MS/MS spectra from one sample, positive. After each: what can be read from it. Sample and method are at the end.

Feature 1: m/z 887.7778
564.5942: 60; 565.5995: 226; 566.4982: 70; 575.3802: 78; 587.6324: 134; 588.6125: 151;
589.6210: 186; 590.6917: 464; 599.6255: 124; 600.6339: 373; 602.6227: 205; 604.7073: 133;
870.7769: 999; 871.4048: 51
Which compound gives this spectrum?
Tentative composition C55H103N2O6+. This ion alone may not settle the call. RT = 1640 s

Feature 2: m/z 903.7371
599.6005: 50; 601.6134: 109; 621.5674: 676; 622.6177: 47; 623.5569: 999 "C37H76NaO5+"; 624.5468: 55;
625.5539: 68; 885.8660: 74; 886.8336: 41
What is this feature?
Tentative composition C57H100NaO6+. RT = 1638 s

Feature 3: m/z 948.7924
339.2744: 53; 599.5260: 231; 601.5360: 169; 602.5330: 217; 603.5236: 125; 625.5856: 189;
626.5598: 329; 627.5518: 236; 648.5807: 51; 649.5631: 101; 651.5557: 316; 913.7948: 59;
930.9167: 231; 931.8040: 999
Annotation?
The ion is C61H104NO6+. The selected precursor is its M+2 isotope peak. RT = 1622 s

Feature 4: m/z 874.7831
575.5277: 772 "C37H69NO3+•"; 577.5133: 718; 601.5389: 999 "C36H73O6+"; 603.5197: 85; 839.7468: 65 "C55H99O5+"; 857.7501: 465
What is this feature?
Tentative composition C55H104NO6+. Confidence 0.84. RT = 1661 s

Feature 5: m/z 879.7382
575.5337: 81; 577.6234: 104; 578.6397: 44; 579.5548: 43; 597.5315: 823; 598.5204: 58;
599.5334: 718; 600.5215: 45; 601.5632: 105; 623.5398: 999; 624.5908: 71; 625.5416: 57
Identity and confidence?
The ion is C55H100NaO6+. This scan alone may not settle the call. RT = 1664 s

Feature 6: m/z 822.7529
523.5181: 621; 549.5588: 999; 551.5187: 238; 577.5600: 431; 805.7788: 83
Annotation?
Tentative composition C51H100NO6+. This scan alone may not settle the call. RT = 1656 s

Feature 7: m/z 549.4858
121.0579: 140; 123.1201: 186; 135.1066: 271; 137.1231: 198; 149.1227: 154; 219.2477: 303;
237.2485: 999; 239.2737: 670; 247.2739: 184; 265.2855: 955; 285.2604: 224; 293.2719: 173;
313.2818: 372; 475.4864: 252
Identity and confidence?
The ion is C35H65O4+. This scan alone may not settle the call. Much of the strong signal is not assigned to this ion. RT = 1658 s

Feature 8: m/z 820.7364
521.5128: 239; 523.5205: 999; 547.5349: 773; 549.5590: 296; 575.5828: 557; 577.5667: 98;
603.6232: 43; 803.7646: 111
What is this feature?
The ion is C51H98NO6+. This scan alone may not settle the call. RT = 1636 s

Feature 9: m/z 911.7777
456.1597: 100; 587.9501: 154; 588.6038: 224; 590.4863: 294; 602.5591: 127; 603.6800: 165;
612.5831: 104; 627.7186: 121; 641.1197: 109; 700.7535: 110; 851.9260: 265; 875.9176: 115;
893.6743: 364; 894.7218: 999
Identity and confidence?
Tentative composition C57H103N2O6+. This ion alone may not settle the call. RT = 1615 s

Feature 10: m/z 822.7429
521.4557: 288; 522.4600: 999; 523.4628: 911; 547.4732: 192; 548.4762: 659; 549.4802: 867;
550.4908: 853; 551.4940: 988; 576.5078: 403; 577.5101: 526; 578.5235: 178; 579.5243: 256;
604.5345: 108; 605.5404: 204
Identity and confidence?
Tentative composition C51H98NO6+. The selected precursor is its M+2 isotope peak. RT = 1628 s

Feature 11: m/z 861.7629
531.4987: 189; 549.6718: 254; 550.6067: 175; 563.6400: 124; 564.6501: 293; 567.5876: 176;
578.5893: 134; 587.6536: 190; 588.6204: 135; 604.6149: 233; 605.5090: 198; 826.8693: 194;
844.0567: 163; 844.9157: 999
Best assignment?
Tentative composition C53H101N2O6+. This ion alone may not settle the call. RT = 1633 s

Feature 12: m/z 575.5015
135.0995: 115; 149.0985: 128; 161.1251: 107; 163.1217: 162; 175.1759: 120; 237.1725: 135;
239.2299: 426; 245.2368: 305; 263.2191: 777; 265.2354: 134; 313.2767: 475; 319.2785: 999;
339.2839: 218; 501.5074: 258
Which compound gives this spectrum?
The ion is C37H67O4+. This scan alone may not settle the call. Much of the strong signal is not assigned to this ion. RT = 1638 s

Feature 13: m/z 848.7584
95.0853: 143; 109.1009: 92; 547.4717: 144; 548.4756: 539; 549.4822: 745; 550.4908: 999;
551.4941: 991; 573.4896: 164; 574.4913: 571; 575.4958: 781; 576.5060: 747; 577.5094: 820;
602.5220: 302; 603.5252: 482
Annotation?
The ion is C53H100NO6+. The selected precursor is its M+2 isotope peak. RT = 1629 s

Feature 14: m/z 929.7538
597.5151: 126; 599.5319: 296; 600.5426: 45; 623.5627: 87 "C39H75O5+"; 625.5525: 382; 626.5450: 77;
647.5229: 999; 648.5117: 185 "C43H68O4+•"; 649.5503: 165 "C42H74NaO3+"; 651.6513: 51; 673.5588: 634; 674.5482: 140 "C42H74O6+•";
911.8262: 48
What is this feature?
Tentative composition C59H102NaO6+. RT = 1652 s

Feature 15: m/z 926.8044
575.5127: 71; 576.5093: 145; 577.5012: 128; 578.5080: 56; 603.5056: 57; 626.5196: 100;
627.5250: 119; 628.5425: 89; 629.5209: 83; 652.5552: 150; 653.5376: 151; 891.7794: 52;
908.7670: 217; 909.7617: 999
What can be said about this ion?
The ion is C59H106NO6+. The selected precursor is its M+2 isotope peak. RT = 1648 s

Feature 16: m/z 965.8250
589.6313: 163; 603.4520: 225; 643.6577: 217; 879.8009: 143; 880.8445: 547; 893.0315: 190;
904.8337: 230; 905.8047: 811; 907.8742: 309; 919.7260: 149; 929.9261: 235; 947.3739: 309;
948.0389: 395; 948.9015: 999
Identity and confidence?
Tentative composition C61H109N2O6+. This ion alone may not settle the call. RT = 1650 s

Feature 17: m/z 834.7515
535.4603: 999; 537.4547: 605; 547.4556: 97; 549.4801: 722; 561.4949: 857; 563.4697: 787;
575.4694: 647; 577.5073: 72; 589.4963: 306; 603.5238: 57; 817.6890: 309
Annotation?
The ion is C52H100NO6+. RT = 1642 s

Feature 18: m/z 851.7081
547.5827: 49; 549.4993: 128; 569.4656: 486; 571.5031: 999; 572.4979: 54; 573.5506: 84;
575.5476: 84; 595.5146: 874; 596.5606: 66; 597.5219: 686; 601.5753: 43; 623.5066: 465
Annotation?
The ion is C53H96NaO6+. This scan alone may not settle the call. RT = 1632 s

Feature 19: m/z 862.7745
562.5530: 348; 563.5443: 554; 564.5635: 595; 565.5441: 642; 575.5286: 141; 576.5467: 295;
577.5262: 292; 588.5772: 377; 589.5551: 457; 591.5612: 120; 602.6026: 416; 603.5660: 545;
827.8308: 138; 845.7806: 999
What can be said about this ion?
The ion is C54H102NO6+. The selected precursor is its M+2 isotope peak. RT = 1648 s

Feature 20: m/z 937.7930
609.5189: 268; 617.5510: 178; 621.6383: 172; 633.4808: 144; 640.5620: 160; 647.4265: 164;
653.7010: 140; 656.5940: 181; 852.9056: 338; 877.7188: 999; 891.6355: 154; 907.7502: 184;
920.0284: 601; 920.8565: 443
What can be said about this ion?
Tentative composition C59H105N2O6+. This ion alone may not settle the call. RT = 1610 s

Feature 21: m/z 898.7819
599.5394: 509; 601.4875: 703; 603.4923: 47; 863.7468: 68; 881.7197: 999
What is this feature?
Tentative composition C57H104NO6+. RT = 1634 s

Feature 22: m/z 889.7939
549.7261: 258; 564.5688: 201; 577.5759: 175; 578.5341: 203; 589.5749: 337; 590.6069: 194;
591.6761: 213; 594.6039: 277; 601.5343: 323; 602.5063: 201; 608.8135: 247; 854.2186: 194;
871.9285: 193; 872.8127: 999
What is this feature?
Tentative composition C55H105N2O6+. This ion alone may not settle the call. RT = 1658 s

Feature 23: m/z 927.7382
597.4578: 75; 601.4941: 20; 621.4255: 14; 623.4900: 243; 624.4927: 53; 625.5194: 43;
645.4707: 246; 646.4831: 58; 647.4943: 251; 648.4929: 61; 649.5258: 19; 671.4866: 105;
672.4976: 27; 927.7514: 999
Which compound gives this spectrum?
Tentative composition C59H100NaO6+. This scan alone may not settle the call. RT = 1630 s

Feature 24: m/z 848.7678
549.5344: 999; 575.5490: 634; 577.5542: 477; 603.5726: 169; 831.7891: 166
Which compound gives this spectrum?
Tentative composition C53H102NO6+. RT = 1656 s

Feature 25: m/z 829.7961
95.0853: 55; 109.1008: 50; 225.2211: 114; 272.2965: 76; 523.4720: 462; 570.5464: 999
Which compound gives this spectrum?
Small ions: 109.1008 C8H13+, 95.0853 C7H11+. RT = 1664 s

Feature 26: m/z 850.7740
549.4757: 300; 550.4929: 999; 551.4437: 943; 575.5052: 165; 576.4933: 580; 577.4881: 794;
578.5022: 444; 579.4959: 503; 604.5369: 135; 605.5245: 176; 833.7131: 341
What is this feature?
The ion is C53H102NO6+. The selected precursor is its M+2 isotope peak. RT = 1656 s

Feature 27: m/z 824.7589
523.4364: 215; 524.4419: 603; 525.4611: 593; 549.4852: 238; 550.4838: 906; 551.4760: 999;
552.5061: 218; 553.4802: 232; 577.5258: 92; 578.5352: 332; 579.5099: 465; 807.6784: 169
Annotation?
Tentative composition C51H100NO6+. The selected precursor is its M+2 isotope peak. RT = 1658 s

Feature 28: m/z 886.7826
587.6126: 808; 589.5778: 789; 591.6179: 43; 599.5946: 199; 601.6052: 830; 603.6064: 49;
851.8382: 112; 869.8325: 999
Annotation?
Tentative composition C56H104NO6+. RT = 1646 s

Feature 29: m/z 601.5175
93.0695: 75 "C7H9+"; 95.0852: 329 "C7H11+"; 97.1009: 99 "C7H13+"; 107.0853: 78 "C8H11+"; 109.1009: 235 "C8H13+"; 121.1011: 183 "C9H13+";
123.1167: 136 "C9H15+"; 135.1167: 176 "C10H15+"; 137.1324: 73 "C10H17+"; 149.1324: 112 "C11H17+"; 163.1480: 69 "C12H19+"; 263.2367: 173 "C18H31O+";
265.2525: 131 "C18H33O+"; 601.5184: 999 "C39H69O4+ precursor"
What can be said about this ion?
Tentative composition C39H69O4+. Confidence 0.85. RT = 1662 s

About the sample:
MS platform: LTQ Velos ETD
Method: LC-MS/MS lipidomics positive mode
Run type: pooled QC
Dataset: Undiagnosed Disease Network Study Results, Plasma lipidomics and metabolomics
